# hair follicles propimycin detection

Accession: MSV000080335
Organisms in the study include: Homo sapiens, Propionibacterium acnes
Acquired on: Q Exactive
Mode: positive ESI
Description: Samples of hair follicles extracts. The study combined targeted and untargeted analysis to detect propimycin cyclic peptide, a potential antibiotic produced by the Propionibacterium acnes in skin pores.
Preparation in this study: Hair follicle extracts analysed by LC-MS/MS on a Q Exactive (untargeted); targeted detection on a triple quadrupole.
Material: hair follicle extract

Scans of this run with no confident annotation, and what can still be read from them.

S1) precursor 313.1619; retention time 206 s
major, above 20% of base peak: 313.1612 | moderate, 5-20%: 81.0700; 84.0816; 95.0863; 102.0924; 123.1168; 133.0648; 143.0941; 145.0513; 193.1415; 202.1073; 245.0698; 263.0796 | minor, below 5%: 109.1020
Small ions: 109.1020 C8H13+, 95.0863 C7H11+, 84.0816 C5H10N+, 81.0700 C6H9+. No confident formula. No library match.

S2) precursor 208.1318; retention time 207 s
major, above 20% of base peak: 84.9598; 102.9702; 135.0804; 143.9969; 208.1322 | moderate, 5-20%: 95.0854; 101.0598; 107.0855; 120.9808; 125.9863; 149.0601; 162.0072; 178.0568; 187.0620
Best ion formula, uncertain: C10H19NNaO2+. Another ion of the same compound would help confirm this. Much of the strong signal is not assigned to this ion.

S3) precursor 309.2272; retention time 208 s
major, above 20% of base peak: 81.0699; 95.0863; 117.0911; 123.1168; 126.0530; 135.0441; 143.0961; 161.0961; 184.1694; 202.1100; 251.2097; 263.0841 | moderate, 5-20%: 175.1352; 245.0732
Small ions: 95.0863 C7H11+, 81.0699 C6H9+. Formula candidates: C15H33O6+, score 0.20. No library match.

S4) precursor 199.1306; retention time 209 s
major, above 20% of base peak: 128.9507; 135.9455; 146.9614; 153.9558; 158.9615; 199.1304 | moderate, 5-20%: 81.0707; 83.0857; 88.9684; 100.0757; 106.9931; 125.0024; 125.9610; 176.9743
No confident formula. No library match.

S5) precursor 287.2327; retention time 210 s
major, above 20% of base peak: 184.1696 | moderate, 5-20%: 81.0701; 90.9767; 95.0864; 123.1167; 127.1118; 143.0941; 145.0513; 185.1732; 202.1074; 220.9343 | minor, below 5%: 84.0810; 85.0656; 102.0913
Likely carboxymethyl-dimethyl-[3-(octanoylamino)propyl]azanium, CCCCCCCC(=O)NCCC[N+](C)(C)CC(=O)[O-] (C15H30N2O3, [M+H]+). (p = 0.76).
Annotated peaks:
184.1696 C11H22NO+
127.1118 C8H15O+
102.0913 C5H12NO+
95.0864 C7H11+
84.0810 C5H10N+
81.0701 C6H9+
Ranked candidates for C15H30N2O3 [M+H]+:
carboxymethyl-dimethyl-[3-(octanoylamino)propyl]azanium, CCCCCCCC(=O)NCCC[N+](C)(C)CC(=O)[O-] 76%
something else 24%

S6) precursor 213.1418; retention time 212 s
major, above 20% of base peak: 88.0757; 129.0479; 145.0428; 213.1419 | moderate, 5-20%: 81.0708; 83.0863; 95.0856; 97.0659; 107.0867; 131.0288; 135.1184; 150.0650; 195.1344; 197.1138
Small ions: 95.0856 C7H11+, 83.0863 C6H11+, 81.0708 C6H9+. No confident formula. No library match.

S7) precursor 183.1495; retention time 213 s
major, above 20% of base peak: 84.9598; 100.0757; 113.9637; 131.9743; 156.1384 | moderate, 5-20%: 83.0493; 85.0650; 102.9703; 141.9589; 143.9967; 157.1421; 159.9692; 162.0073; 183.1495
Best ion formula, uncertain: C10H19N2O+. The call may need more than this one scan. (p = 0.66).
Annotated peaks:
183.1495 C10H19N2O+ (precursor)
156.1384 C9H18NO+ (HCN lost)
100.0757 C5H10NO+ (C5H9N lost)
85.0650 C5H9O+ (C5H10N2 lost)
83.0493 C5H7O+

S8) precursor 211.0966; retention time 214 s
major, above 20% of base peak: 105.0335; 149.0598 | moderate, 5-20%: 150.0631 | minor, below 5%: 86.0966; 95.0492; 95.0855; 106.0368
Likely 2-(2-Hydroxyethoxy)ethyl benzoate, O=C(OCCOCCO)c1ccccc1 (C11H14O4, [M+H]+). Class: Benzene and substituted derivatives. (p = 0.76).
Annotated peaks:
149.0598 C9H9O2+ (C2H6O2 lost)
105.0335 C7H5O+ benzoyl
Ranked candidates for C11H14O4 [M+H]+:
2-(2-Hydroxyethoxy)ethyl benzoate, O=C(OCCOCCO)c1ccccc1 76%
something else 24%

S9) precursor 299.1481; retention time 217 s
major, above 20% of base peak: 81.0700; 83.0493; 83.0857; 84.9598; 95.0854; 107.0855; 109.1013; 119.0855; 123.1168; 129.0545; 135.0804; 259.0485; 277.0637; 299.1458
Ion C15H23O6+, likely [M+H]+ of C15H22O6; structure open. This scan alone may not settle the call. (p = 0.88).
Annotated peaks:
299.1458 C15H23O6+ (precursor)
135.0804 C9H11O+
129.0545 C6H9O3+
119.0855 C9H11+
109.1013 C8H13+
107.0855 C8H11+
95.0854 C7H11+
83.0857 C6H11+
83.0493 C5H7O+
81.0700 C6H9+
Ranked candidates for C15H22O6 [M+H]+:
Cc1ccc(C2OCC(O)C(C(O)C(O)CO)O2)cc1C 14%
Cc1ccc(C2OC(CO)C(O)C(C(O)CO)O2)cc1C 7%
Cc1ccc(C2OCC(O)C(C(O)C(O)CO)O2)c(C)c1 5%
something else 74%

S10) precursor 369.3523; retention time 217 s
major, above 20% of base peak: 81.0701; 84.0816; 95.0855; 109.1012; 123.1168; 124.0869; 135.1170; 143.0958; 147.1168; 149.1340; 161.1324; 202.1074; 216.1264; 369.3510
Small ions: 161.1324 C12H17+, 147.1168 C11H15+, 124.0869 C6H10N3+, 109.1012 C8H13+, 95.0855 C7H11+, 84.0816 C5H10N+, 81.0701 C6H9+. No confident formula. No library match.

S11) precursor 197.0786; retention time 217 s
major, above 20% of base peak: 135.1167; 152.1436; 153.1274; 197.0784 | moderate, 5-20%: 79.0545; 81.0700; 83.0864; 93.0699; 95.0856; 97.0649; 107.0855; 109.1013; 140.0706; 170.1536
Ion formula C8H14NaO4+; adduct and structure open. Another ion of the same compound would help confirm this.

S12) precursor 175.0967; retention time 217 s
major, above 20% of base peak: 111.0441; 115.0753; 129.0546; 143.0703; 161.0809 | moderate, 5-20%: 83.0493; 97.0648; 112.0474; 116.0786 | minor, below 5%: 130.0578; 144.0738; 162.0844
Likely Dimethyl adipate, COC(=O)CCCCC(=O)OC (C8H14O4, [M+H]+). Class: Fatty Acyls. (p = 0.76).
Annotated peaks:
161.0809 C7H13O4+ (CH2 lost)
143.0703 C7H11O3+ (CH4O lost)
129.0546 C6H9O3+ (C2H6O lost)
115.0753 C6H11O2+ (C2H4O2 lost)
111.0441 C6H7O2+ (C2H8O2 lost)
97.0648 C6H9O+ (C2H6O3 lost)
83.0493 C5H7O+ (C3H8O3 lost)
Ranked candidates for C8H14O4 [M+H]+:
Dimethyl adipate, COC(=O)CCCCC(=O)OC 76%
something else 24%

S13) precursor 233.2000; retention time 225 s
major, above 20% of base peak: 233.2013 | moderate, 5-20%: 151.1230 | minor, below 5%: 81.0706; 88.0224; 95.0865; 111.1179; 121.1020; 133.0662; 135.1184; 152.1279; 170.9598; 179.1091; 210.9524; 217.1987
Ion C15H25N2+, likely [M+H]+ of C15H24N2; structure open. (p = 0.74).
Annotated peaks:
233.2013 C15H25N2+ (precursor)
151.1230 C9H15N2+ (C6H10 lost)
95.0865 C7H11+
81.0706 C6H9+

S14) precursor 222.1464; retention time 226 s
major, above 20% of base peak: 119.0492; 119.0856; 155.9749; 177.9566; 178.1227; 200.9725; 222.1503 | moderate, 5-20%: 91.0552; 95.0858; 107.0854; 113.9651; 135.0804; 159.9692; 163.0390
Small ions: 95.0858 C7H11+. No confident formula. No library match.

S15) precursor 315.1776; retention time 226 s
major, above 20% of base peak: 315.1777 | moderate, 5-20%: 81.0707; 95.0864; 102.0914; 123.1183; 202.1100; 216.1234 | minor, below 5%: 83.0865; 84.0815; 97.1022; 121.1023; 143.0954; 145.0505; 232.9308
Small ions: 102.0914 C5H12NO+, 95.0864 C7H11+, 84.0815 C5H10N+, 81.0707 C6H9+. No confident formula. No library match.

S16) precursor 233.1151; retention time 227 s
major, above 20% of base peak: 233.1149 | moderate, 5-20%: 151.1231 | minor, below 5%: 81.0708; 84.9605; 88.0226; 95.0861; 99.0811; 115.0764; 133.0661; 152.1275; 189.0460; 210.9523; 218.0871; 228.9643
Small ions: 151.1231 C9H15N2+, 99.0811 C6H11O+, 95.0861 C7H11+, 81.0708 C6H9+. No confident formula. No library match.

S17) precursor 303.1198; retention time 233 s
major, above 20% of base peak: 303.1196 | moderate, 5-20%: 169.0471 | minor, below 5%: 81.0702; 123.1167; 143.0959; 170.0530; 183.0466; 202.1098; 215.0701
Best ion formula, uncertain: C15H20NaO5+. (p = 0.72).
Annotated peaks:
303.1196 C15H20NaO5+ (precursor)
215.0701 C13H11O3+ (C2H9NaO2 lost)
169.0471 C6H10NaO4+
81.0702 C6H9+

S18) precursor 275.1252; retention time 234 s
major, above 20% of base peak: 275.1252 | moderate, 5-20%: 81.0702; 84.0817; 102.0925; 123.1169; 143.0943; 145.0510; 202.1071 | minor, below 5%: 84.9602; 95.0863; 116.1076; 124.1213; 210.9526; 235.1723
Small ions: 116.1076 C6H14NO+, 95.0863 C7H11+, 84.0817 C5H10N+, 81.0702 C6H9+. No confident formula. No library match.

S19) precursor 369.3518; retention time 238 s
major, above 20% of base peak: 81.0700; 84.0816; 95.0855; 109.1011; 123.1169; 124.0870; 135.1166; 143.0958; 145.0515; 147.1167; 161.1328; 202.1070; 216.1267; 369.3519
Small ions: 161.1328 C12H17+, 147.1167 C11H15+, 124.0870 C6H10N3+, 109.1011 C8H13+, 95.0855 C7H11+, 84.0816 C5H10N+, 81.0700 C6H9+. No confident formula. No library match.

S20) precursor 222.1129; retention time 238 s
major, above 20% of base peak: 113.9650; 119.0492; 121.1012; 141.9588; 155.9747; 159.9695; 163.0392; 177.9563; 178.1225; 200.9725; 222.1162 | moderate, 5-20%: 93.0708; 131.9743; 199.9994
Neutral losses: CO2 to 178.1225, C3H9N to 163.0392, C5H7NO3 to 93.0708. Small ions: 93.0708 C7H9+. No confident formula. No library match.

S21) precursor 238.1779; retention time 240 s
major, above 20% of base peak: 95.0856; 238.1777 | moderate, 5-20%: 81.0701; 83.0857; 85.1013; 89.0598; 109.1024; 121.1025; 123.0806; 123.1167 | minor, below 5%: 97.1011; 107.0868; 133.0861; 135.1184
Ion C12H25NNaO2+, likely [M+Na]+ of C12H25NO2; structure open. Another ion of the same compound would help confirm this. (p = 0.83).
Annotated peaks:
238.1777 C12H25NNaO2+ (precursor)
123.0806 C8H11O+
97.1011 C7H13+
95.0856 C7H11+
85.1013 C6H13+
83.0857 C6H11+
81.0701 C6H9+

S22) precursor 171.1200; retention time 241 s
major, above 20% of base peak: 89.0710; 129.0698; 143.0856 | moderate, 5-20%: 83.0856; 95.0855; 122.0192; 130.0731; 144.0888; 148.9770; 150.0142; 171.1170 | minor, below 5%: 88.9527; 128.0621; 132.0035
Best ion formula, uncertain: C10H19S+. The call may need more than this one scan. Much of the strong signal is not assigned to this ion.

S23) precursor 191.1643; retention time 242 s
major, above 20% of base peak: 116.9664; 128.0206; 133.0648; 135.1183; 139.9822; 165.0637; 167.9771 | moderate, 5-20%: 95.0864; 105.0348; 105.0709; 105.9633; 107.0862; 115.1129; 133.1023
Best ion formula, uncertain: C10H23O3+. The call may need more than this one scan. Much of the strong signal is not assigned to this ion.

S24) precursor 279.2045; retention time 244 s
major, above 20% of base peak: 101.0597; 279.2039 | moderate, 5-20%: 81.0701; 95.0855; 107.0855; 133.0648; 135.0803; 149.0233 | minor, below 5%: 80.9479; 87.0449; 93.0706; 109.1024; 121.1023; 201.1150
Ion C14H28N2NaO2+, likely [M+Na]+ of C14H28N2O2; structure open. Class: Fatty Acyls. Another ion of the same compound would help confirm this. (p = 0.74).
Annotated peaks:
279.2039 C14H28N2NaO2+ (precursor)
135.0803 C9H11O+
133.0648 C9H9O+
107.0855 C8H11+
101.0597 C5H9O2+
95.0855 C7H11+
93.0706 C7H9+
87.0449 C4H7O2+
81.0701 C6H9+

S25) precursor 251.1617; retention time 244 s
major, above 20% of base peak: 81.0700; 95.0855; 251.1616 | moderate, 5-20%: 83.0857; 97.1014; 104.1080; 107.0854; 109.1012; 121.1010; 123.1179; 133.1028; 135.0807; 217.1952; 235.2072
Best ion formula, uncertain: C10H23N2O5+. The call may need more than this one scan. (p = 0.67).
Annotated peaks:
251.1616 C10H23N2O5+ (precursor)
135.0807 C9H11O+
109.1012 C8H13+
107.0854 C8H11+
104.1080 C5H14NO+
97.1014 C7H13+
95.0855 C7H11+
83.0857 C6H11+
81.0700 C6H9+

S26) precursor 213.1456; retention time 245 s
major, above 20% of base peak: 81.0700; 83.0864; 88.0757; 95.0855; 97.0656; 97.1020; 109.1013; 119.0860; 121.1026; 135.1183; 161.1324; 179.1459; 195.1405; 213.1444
No confident formula. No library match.

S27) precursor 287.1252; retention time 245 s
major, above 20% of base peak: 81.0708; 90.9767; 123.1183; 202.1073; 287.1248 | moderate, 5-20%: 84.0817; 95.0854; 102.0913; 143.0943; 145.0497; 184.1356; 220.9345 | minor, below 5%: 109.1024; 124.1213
Small ions: 95.0854 C7H11+, 81.0708 C6H9+. No confident formula. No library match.

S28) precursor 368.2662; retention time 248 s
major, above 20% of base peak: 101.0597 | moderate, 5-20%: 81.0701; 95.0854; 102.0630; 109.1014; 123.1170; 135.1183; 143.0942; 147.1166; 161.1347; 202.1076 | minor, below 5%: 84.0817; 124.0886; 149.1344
Small ions: 147.1166 C11H15+, 109.1014 C8H13+, 95.0854 C7H11+, 81.0701 C6H9+. No confident formula. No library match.

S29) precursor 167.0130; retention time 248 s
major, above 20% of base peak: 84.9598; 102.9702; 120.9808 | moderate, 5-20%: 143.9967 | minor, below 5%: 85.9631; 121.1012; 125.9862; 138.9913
Reads as inorganic or metal-containing ion. (p = 0.80)
